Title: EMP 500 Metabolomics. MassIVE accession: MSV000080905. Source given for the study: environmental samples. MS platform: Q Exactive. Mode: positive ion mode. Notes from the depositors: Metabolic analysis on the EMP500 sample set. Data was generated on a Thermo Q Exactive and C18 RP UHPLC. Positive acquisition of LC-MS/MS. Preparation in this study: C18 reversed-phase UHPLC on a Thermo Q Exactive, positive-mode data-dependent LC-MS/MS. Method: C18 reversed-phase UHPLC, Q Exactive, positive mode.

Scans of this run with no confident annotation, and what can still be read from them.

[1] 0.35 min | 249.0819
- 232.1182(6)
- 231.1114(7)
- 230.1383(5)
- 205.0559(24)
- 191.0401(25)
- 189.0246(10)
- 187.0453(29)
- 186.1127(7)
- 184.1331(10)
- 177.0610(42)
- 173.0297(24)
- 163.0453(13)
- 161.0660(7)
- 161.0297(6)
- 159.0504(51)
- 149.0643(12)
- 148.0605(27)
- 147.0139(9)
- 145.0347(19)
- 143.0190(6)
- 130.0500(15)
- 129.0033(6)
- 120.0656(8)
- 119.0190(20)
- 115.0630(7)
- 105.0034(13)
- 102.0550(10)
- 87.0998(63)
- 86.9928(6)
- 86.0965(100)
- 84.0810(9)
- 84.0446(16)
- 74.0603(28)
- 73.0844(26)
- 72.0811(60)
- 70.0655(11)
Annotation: Small ions: 120.0656 C4H10NO3+, 84.0446 C4H6NO+, 70.0655 C4H8N+.

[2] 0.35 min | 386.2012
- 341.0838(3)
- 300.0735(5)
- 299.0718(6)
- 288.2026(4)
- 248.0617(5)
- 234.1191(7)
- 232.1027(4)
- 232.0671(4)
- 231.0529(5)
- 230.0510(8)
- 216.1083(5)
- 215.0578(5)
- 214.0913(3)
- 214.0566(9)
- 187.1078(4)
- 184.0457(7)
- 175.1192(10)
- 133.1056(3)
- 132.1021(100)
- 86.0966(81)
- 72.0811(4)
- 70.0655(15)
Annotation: Small ions: 86.0966 C5H12N+, 70.0655 C4H8N+.

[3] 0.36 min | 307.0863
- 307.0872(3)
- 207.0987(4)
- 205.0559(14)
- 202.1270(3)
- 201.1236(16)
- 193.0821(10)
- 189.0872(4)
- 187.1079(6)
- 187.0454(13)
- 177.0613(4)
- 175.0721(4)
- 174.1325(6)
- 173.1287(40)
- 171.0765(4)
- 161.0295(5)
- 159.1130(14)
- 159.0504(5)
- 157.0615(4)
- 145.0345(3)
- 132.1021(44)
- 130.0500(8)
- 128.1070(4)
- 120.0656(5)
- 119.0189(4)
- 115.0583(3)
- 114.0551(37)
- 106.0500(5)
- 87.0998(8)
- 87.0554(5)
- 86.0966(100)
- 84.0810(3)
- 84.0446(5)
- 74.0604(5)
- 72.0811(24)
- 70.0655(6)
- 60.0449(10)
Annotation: Small ions: 114.0551 C5H8NO2+, 86.0966 C5H12N+, 84.0446 C4H6NO+, 74.0604 C3H8NO+, 72.0811 C4H10N+, 70.0655 C4H8N+, 60.0449 C2H6NO+.
